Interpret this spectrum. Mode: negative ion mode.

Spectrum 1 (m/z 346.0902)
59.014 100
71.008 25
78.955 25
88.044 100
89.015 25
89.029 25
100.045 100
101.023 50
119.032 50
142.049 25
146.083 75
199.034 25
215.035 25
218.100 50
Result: Tentative composition C11H21ClNO9-. Another ion of the same compound would help confirm this. tR 270 s.

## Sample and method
Organism: Homo sapiens
Instrument: ABI Sciex 6600 TripleTOF
Strain: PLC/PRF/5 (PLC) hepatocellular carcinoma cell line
Genotype: circLARP2 knockout
Material: Cultured cells
Sample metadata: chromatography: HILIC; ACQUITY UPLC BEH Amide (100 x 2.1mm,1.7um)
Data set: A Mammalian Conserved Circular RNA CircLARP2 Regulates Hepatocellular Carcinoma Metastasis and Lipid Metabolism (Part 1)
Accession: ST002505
